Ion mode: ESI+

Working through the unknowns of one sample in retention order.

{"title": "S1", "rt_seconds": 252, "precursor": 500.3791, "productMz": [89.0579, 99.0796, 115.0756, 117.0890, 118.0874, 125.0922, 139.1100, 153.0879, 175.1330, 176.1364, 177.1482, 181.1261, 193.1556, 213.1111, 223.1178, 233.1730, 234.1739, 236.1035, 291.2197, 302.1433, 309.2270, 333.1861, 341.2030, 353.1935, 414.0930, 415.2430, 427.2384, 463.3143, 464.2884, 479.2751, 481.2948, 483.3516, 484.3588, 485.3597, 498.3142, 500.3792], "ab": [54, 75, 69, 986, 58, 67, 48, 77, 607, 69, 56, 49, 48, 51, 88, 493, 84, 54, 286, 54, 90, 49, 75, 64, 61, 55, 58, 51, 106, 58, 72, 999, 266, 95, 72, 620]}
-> Best ion formula, uncertain: C24H54NO9+. A better scan would help confirm this.

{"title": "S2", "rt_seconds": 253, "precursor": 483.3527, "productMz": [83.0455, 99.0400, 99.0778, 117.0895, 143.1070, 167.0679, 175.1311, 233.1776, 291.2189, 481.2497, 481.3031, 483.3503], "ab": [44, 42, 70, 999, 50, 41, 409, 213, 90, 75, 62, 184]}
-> Composition C24H51O9+; not identified further. A better scan would help confirm this. Much of the strong signal is not assigned to this ion.

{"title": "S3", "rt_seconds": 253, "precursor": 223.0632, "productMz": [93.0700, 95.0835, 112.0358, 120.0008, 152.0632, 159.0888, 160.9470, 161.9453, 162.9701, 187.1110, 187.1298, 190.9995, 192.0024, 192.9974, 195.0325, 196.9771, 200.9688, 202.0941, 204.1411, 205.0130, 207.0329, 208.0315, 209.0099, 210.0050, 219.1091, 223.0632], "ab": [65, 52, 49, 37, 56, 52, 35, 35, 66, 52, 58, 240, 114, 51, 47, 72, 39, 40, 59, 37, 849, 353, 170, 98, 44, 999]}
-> Likely siloxane background ion. A better scan would help confirm this. (p = 0.93)

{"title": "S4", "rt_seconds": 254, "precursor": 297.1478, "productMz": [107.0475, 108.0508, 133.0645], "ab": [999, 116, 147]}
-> Composition C19H21O3+; not identified further. A better scan would help confirm this. Much of the strong signal is not assigned to this ion.

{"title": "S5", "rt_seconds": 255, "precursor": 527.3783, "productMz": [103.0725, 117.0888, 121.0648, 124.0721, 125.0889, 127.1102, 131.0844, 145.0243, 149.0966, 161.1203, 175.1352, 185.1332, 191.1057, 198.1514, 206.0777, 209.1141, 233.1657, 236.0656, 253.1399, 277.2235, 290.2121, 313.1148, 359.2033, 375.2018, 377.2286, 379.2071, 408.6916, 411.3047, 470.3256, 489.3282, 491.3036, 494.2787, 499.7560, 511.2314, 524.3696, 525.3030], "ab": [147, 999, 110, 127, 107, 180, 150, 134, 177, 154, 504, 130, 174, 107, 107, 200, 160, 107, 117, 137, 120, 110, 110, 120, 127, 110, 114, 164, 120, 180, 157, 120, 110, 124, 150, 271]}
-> Small ions: 121.0648 C8H9O+.

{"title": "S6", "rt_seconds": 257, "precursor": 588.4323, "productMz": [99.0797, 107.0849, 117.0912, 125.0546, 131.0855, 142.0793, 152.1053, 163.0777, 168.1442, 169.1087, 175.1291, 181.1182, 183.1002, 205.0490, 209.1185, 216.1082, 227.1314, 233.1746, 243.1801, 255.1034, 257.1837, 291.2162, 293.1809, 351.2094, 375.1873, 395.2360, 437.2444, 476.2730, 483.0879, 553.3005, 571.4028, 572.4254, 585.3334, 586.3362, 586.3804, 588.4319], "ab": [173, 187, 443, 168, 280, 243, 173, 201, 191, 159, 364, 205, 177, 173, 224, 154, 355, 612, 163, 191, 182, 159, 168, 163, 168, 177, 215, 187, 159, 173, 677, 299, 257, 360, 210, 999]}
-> Neutral losses: NH3 to 571.4028. Small ions: 131.0855 C10H11+, 117.0912 C6H13O2+, 107.0849 C8H11+.

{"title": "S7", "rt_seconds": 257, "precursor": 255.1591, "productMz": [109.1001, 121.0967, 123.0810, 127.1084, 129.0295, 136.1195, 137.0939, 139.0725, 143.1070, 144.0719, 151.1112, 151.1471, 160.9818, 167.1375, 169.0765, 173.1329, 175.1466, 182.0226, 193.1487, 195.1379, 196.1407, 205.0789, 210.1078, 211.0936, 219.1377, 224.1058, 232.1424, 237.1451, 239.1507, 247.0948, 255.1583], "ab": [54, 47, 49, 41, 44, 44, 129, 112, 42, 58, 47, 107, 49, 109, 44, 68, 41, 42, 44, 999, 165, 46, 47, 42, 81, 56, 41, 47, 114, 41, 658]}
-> Best ion formula, uncertain: C14H23O4+. (p = 0.83).
Peak assignments: 255.1583: precursor | 219.1377: C14H19O2+ | 195.1379: C12H19O2+ | 173.1329: C13H17+ | 151.1471: C11H19+ | 151.1112: C10H15O+ | 143.1070: C8H15O2+ | 123.0810: C8H11O+ | 109.1001: C8H13+

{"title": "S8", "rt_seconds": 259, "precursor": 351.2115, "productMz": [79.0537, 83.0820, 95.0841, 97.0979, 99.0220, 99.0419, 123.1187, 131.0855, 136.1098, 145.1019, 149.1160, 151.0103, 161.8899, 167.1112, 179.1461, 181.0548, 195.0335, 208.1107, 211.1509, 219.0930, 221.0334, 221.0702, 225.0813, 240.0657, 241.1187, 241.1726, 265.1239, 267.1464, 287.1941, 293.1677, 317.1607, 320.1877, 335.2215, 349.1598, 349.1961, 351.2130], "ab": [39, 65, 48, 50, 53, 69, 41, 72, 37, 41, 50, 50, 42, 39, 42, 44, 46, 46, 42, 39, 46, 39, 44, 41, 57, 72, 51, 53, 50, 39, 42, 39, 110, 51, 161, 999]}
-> Neutral losses: CH2O2 + H2O to 287.1941. Small ions: 131.0855 C10H11+, 79.0537 C6H7+.

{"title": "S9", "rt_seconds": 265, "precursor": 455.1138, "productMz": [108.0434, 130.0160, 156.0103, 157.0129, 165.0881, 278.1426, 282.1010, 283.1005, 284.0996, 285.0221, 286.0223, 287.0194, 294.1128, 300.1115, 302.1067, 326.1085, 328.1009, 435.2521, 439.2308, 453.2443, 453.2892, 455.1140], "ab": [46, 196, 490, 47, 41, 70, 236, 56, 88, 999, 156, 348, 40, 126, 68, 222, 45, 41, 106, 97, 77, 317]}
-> C19H24ClN4O5S+; most likely C19H23ClN4O5S as [M+H]+. No structure assigned. (p = 0.79).
Possible structures for C19H23ClN4O5S [M+H]+ (probability): 0.18 O=C(O)CCCCCCCC(=O)Nc1ccc(S(=O)(=O)Nc2ccc(Cl)nn2)cc1 (in silico) | 0.82 none of these
Peak assignments: 455.1140: precursor | 328.1009: C18H18NO3S+ | 326.1085: C15H21ClN3OS+ | 294.1128: C18H16NO3+ | 287.0194: C6H12ClN4O5S+ | 286.0223: C10H9ClN3O5+ | 285.0221: C12H12ClNO3S+• | 284.0996: C9H19ClN3O5+ | 156.0103: C6H6NO2S+ | 130.0160: C4H5ClN3+ | 108.0434: C6H6NO+

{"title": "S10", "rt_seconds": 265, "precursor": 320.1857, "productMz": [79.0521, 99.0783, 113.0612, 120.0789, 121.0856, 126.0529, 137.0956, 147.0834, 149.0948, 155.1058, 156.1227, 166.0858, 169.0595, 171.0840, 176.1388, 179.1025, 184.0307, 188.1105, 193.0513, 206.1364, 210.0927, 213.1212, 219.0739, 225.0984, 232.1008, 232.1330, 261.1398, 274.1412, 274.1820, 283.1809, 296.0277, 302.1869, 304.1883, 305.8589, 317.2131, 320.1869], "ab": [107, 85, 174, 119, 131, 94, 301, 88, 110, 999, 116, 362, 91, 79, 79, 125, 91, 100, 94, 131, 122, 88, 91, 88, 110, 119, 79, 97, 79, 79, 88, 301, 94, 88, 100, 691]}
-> Small ions: 121.0856 C5H13O3+.

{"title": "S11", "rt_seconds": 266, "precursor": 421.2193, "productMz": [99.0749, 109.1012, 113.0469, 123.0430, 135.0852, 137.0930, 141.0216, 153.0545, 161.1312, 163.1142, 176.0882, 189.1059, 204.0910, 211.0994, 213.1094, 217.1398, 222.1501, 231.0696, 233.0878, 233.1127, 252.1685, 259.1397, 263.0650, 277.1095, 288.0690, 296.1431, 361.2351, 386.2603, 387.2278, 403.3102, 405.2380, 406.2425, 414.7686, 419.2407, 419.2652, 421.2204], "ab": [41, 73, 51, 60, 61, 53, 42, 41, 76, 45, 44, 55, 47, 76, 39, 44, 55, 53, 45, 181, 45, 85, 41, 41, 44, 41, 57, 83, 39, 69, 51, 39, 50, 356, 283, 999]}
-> Best ion formula, uncertain: C21H34NaO7+. A better scan would help confirm this.

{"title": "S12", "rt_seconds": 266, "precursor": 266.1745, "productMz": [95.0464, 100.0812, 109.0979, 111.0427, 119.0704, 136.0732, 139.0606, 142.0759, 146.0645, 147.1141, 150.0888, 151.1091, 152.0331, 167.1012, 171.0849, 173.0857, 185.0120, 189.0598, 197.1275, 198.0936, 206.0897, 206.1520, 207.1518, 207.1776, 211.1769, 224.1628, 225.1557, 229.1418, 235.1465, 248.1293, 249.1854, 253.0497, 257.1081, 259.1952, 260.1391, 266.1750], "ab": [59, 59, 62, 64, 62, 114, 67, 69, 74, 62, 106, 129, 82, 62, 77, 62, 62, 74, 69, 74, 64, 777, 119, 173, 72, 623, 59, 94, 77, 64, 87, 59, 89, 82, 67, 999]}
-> Best ion formula, uncertain: C15H24NO3+.

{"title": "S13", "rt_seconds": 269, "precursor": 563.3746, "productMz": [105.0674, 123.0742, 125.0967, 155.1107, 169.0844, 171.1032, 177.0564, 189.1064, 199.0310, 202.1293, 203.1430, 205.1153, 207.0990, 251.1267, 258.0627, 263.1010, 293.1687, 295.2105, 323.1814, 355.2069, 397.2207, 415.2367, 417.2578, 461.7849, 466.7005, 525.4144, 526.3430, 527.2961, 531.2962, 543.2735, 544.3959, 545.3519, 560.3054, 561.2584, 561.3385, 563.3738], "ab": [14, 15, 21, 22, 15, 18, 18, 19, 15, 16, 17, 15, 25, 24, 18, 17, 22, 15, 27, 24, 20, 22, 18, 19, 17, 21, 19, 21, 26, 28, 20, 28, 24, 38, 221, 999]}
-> Best ion formula, uncertain: C27H56NaO10+. Another ion of the same compound would help confirm this.

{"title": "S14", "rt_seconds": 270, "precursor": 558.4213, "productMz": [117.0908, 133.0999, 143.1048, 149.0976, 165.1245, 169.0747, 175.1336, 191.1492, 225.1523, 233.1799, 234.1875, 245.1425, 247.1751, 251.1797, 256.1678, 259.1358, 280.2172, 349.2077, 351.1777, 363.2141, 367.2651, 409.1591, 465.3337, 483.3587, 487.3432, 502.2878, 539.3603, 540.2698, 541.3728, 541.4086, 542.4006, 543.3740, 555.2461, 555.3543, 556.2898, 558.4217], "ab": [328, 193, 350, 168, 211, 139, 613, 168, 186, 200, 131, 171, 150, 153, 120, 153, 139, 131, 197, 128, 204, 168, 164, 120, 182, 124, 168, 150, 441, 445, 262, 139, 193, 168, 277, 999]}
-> Best ion formula, uncertain: C27H60NO10+. A better scan would help confirm this.

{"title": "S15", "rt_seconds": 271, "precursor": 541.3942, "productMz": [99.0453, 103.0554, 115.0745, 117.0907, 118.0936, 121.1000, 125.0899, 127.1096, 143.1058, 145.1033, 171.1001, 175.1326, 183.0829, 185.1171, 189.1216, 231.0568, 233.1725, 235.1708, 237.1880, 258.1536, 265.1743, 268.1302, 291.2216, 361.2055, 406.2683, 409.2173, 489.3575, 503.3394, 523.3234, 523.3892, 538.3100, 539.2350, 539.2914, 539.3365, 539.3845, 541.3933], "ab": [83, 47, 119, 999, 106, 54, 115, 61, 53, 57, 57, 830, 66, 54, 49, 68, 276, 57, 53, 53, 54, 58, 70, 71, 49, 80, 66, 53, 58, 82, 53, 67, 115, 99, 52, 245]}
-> [M+H]+ of C27H56O10, probably PPG (9), CC(O)COC(C)COC(C)COC(C)COC(C)COC(C)COC(C)COC(C)COC(C)CO. Likely class: Organooxygen compounds. (p = 0.83).
Possible structures for C27H56O10 [M+H]+ (probability): 0.83 PPG (9), CC(O)COC(C)COC(C)COC(C)COC(C)COC(C)COC(C)COC(C)COC(C)CO | 0.17 none of these
Peak assignments: 541.3933: precursor | 185.1171: C10H17O3+ | 175.1326: C9H19O3+ | 143.1058: C8H15O2+ | 121.1000: C9H13+ | 117.0907: C6H13O2+ | 115.0745: C6H11O2+

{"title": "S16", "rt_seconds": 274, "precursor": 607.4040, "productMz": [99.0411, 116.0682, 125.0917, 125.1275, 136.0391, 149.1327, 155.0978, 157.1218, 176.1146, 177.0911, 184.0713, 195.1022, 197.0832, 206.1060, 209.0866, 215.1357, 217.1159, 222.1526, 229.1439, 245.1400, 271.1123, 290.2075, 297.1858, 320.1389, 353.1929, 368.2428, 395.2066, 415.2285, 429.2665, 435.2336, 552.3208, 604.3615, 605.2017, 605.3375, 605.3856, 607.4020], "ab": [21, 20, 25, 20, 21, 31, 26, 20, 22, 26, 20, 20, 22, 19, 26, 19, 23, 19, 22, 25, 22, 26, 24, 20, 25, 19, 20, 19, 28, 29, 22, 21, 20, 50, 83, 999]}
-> Best ion formula, uncertain: C29H60NaO11+. Another ion of the same compound would help confirm this.
